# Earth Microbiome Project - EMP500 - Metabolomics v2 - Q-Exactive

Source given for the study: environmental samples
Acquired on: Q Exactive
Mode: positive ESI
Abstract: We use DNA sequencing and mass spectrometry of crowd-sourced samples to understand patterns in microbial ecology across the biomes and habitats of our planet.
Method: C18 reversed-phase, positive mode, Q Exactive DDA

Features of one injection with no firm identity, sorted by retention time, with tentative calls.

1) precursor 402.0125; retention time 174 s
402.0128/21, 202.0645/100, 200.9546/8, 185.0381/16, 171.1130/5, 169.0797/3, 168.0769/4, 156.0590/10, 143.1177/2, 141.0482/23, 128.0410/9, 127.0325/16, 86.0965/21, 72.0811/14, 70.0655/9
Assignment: Fragments with one fitting formula: 86.0965 C5H12N+, 72.0811 C4H10N+, 70.0655 C4H8N+. Commonly read as 86.0965 (leucine or isoleucine immonium), though other structures fit. Formula: undetermined. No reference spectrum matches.

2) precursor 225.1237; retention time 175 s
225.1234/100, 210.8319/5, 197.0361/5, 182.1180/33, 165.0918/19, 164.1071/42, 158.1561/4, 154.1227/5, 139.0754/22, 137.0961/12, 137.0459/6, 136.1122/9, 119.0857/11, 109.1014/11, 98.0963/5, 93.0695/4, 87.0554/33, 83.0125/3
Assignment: Ion formula probably C11H17N2O3+.
Assigned peaks: 83.0125: C4H3O2+ | 87.0554: C3H7N2O+ | 93.0695: C7H9+ | 98.0963: C6H12N+ | 109.1014: C8H13+ | 119.0857: C9H11+ | 136.1122: C9H14N+ loss of C2H3NO3 | 137.0961: C9H13O+ loss of C2H4N2O2 | 139.0754: C8H11O2+ loss of C3H6N2O | 154.1227: C9H16NO+ loss of C2HNO2 | 164.1071: C10H14NO+ loss of CH3NO2 | 165.0918: C10H13O2+ loss of CH4N2O | 182.1180: C10H16NO2+ loss of HNCO | 225.1234: C11H17N2O3+ (precursor)
Possible structures for C11H16N2O3 [M+H]+ (probability): Vinbarbital, CCC=C(C)C1(CC)C(=O)NC(=O)NC1=O, p=0.14 | Butalbital, C=CCC1(CC(C)C)C(=O)NC(=O)NC1=O, p=0.11 | 5-ethyl-5-[(E)-pent-2-en-3-yl]-1,3-diazinane-2,4,6-trione, CC=C(CC)C1(CC)C(=O)NC(=O)NC1=O, p=0.04 | 5-Allyl-5-butylbarbituric acid, C=CCC1(CCCC)C(=O)NC(=O)NC1=O, p=0.04 | other, p=0.67

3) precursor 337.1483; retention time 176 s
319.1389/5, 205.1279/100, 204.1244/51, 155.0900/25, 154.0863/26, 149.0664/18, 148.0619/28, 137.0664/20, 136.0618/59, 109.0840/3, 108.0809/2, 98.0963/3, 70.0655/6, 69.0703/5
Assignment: Ion formula probably C17H22NO6+. The selected precursor is its M+1 isotope peak.

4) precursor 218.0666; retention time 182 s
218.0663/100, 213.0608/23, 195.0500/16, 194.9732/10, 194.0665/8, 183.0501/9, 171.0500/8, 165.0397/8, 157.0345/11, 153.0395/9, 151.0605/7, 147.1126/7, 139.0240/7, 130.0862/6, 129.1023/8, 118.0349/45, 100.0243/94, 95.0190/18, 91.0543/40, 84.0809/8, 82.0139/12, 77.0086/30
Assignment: Fragments with one fitting formula: 151.0605 C5H11O5+, 130.0862 C6H12NO2+, 84.0809 C5H10N+. Formula: undetermined. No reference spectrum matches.

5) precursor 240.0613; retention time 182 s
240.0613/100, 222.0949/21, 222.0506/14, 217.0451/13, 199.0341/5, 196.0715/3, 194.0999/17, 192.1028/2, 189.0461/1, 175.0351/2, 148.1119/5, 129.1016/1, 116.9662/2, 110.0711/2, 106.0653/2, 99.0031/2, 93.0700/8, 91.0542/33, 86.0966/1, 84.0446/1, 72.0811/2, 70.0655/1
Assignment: Mass differences fit H2O to 222.0506, CO2 to 196.0715. Fragments with one fitting formula: 106.0653 C7H8N+, 93.0700 C7H9+, 91.0542 C7H7+. Commonly read as 91.0542 (benzyl or tropylium), though other structures fit. Formula: undetermined. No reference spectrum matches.

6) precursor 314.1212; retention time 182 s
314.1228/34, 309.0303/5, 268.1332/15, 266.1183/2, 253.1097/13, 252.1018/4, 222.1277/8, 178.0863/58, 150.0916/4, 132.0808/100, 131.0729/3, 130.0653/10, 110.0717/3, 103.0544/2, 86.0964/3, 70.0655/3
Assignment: Ion formula probably C18H20NO2S+.
Assigned peaks: 130.0653: C9H8N+ | 132.0808: C9H10N+ | 178.0863: C10H12NO2+ | 222.1277: C16H16N+ loss of C2H4O2S | 252.1018: C16H14NO2+ loss of C2H6S | 253.1097: C16H15NO2+• | 268.1332: C17H18NO2+ loss of CH2S | 314.1228: C18H20NO2S+ (precursor)

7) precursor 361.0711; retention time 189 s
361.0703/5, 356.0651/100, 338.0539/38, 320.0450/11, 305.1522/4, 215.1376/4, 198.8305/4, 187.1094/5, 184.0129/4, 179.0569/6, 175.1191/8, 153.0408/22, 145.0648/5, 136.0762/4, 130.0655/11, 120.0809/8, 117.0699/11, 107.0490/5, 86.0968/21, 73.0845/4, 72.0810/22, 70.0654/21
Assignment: Fragments with one fitting formula: 130.0655 C9H8N+, 120.0809 C8H10N+, 117.0699 C9H9+, 107.0490 C7H7O+, 86.0968 C5H12N+, 72.0810 C4H10N+, 70.0654 C4H8N+. Commonly read as 86.0968 (leucine or isoleucine immonium), 70.0654 (proline immonium), though other structures fit. Formula: undetermined. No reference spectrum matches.

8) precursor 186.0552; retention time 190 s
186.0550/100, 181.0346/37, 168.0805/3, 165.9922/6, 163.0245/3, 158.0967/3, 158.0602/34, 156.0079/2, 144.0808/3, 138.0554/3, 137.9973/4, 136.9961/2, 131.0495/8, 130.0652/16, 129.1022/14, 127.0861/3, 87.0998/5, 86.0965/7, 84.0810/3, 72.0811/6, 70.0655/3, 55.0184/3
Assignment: C11H8NO2+; most likely C11H7NO2 as [M+H]+. No structure assigned.

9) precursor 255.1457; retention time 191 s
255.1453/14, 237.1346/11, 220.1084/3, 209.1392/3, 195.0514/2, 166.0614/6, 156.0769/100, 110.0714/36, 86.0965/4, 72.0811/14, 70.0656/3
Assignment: [M+H]+ of C11H18N4O3; probably valylhistidine, CC(C)C(N)C(=O)NC(Cc1cnc[nH]1)C(=O)O or a near isomer. Likely class: Carboxylic acids and derivatives.
Assigned peaks: 72.0811: C4H10N+ | 86.0965: C5H12N+ | 110.0714: C5H8N3+ | 156.0769: C6H10N3O2+ loss of C5H9NO | 166.0614: C7H8N3O2+ loss of C4H11NO | 237.1346: C11H17N4O2+ loss of H2O | 255.1453: C11H19N4O3+ (precursor)
Possible structures for C11H18N4O3 [M+H]+ (probability): valylhistidine, CC(C)C(N)C(=O)NC(Cc1cnc[nH]1)C(=O)O, p=0.71 | other, p=0.29

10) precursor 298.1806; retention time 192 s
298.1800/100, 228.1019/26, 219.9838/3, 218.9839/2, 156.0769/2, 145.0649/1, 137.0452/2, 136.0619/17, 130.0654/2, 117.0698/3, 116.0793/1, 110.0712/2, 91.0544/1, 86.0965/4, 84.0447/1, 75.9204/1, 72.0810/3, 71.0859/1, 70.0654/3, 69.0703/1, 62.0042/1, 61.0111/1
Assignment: C19H24NO2+; most likely C19H23NO2 as [M+H]+. No structure assigned. This scan alone may not settle the call.
Assigned peaks: 70.0654: C4H8N+ | 72.0810: C4H10N+ | 84.0447: C4H6NO+ | 86.0965: C5H12N+ | 117.0698: C9H9+ | 130.0654: C9H8N+ | 145.0649: C10H9O+ | 228.1019: C14H14NO2+ loss of C5H10 | 298.1800: C19H24NO2+ (precursor)
Possible structures for C19H23NO2 [M+H]+ (probability): CCCCCn1c(-c2ccc(C)cc2C)ccc(C=O)c1=O, p=0.09 | CCCCCn1c(-c2cc(C)ccc2C)ccc(C=O)c1=O, p=0.05 | 6-(4-ethylphenyl)-2-oxo-1-pentylpyridine-3-carbaldehyde, CCCCCn1c(-c2ccc(CC)cc2)ccc(C=O)c1=O, p=0.03 | other, p=0.83

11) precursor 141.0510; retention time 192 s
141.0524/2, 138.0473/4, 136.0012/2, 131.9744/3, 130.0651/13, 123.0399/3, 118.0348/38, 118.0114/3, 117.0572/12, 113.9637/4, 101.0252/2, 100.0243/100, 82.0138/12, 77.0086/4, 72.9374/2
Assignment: Probably not a sample metabolite as such: magnesium adduct ion, MgC4H9N2O2+.

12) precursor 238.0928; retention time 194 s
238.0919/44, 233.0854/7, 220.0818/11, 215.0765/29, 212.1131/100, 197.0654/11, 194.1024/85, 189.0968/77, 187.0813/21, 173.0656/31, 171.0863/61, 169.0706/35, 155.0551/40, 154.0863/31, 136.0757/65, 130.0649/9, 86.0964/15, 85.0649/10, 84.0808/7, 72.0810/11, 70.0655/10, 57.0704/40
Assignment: Mass differences fit H2O to 220.0818, CO2 to 194.1024. Fragments with one fitting formula: 72.0810 C4H10N+, 70.0655 C4H8N+. Formula: undetermined. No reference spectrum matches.

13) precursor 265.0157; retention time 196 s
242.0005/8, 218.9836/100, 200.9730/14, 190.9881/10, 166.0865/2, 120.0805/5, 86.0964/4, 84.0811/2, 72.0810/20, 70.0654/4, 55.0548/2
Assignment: Reads as metal adduct ion.

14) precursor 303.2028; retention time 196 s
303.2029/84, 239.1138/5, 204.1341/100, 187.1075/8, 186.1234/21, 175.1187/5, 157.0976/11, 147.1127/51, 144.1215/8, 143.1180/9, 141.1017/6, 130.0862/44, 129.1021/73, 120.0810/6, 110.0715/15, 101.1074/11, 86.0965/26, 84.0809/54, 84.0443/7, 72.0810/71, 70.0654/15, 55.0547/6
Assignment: [M+H]+ of C13H26N4O4; a weak lead is valylglycyllysine, CC(C)C(N)C(=O)NCC(=O)NC(CCCCN)C(=O)O or something close to it.
Assigned peaks: 55.0547: C4H7+ | 70.0654: C4H8N+ | 72.0810: C4H10N+ | 84.0443: C4H6NO+ | 84.0809: C5H10N+ | 86.0965: C5H12N+ | 101.1074: C5H13N2+ | 110.0715: C5H8N3+ | 120.0810: C8H10N+ | 129.1021: C6H13N2O+ | 130.0862: C6H12NO2+ | 141.1017: C7H13N2O+ | 143.1180: C7H15N2O+ | 147.1127: C6H15N2O2+ | 157.0976: C7H13N2O2+ | 175.1187: C6H15N4O2+ | 186.1234: C8H16N3O2+ | 187.1075: C8H15N2O3+ | 204.1341: C8H18N3O3+ loss of C5H9NO | 303.2029: C13H27N4O4+ (precursor)
Possible structures for C13H26N4O4 [M+H]+ (probability): valylglycyllysine, CC(C)C(N)C(=O)NCC(=O)NC(CCCCN)C(=O)O, p=0.60 | other, p=0.40

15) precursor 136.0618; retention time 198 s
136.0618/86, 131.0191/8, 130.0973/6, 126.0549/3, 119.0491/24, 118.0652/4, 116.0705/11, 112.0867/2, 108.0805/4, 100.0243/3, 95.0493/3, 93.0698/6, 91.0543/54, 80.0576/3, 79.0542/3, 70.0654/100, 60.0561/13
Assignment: Ion formula probably C5H6N5+. This spectrum alone may not be enough to confirm it. Much of the strong signal is not assigned to this ion.

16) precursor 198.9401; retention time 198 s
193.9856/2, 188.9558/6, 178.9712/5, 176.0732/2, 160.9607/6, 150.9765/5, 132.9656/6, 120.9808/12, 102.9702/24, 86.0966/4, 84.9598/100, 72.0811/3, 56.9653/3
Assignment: Reads as inorganic or metal-containing ion.

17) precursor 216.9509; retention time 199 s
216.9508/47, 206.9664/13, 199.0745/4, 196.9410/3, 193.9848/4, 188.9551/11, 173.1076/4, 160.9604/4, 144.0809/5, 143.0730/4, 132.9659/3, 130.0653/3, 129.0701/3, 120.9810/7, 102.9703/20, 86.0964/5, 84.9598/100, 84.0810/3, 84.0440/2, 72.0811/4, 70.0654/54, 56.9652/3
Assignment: Reads as inorganic or metal-containing ion.

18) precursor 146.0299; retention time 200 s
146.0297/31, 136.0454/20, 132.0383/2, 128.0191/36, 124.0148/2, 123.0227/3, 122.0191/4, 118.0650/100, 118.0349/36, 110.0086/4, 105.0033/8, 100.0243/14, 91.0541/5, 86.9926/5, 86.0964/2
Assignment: Mass differences fit H2O to 128.0191, CO to 118.0349, CH2O2 to 100.0243. Formula: undetermined. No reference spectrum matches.

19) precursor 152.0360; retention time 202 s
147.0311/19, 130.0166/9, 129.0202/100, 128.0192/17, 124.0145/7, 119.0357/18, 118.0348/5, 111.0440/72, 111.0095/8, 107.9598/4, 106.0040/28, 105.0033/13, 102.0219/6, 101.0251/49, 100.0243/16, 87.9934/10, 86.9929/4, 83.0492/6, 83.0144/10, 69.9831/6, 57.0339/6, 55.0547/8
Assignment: Fragments with one fitting formula: 57.0339 C3H5O+. Formula: undetermined. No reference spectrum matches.

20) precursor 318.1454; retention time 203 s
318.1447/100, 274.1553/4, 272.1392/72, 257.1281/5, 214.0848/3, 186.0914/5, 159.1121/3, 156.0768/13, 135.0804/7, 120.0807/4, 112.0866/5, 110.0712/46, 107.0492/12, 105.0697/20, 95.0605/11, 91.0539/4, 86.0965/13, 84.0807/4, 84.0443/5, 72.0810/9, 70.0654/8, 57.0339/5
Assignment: C16H20N3O4+; most likely C16H19N3O4 as [M+H]+. No structure assigned. Likely class: Carboxylic acids and derivatives.
Assigned peaks: 57.0339: C3H5O+ | 70.0654: C4H8N+ | 72.0810: C4H10N+ | 84.0443: C4H6NO+ | 84.0807: C5H10N+ | 86.0965: C5H12N+ | 91.0539: C7H7+ | 95.0605: C5H7N2+ | 105.0697: C8H9+ | 107.0492: C7H7O+ | 110.0712: C5H8N3+ | 112.0866: C5H10N3+ | 120.0807: C8H10N+ | 135.0804: C9H11O+ | 156.0768: C6H10N3O2+ | 159.1121: C7H15N2O2+ | 186.0914: C12H12NO+ | 257.1281: C15H17N2O2+ loss of CH3NO2 | 272.1392: C15H18N3O2+ loss of CH2O2 | 274.1553: C15H20N3O2+ loss of CO2 | 318.1447: C16H20N3O4+ (precursor)
Possible structures for C16H19N3O4 [M+H]+ (probability): CCc1ccc(OCC(=O)NC(Cc2cnc[nH]2)C(=O)O)cc1 (in silico), p=0.06 | COc1ccc(CCC(=O)NC(Cc2cnc[nH]2)C(=O)O)cc1, p=0.05 | O=C(CCCOc1ccccc1)NC(Cc1cnc[nH]1)C(=O)O (in silico), p=0.05 | other, p=0.84

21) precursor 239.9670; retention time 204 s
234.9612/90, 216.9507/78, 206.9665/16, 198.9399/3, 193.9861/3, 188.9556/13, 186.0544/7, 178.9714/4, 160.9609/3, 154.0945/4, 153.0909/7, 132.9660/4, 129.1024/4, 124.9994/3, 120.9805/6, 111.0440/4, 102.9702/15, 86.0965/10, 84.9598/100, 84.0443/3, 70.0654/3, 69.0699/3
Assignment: Reads as inorganic or metal-containing ion.

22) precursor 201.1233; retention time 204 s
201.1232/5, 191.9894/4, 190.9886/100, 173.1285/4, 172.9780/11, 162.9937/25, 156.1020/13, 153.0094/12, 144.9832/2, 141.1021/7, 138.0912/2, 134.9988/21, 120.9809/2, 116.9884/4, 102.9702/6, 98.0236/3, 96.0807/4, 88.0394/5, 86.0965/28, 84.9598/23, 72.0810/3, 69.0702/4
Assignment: Composition C9H17N2O3+; not identified further. This scan alone may not settle the call. Much of the strong signal is not assigned to this ion.
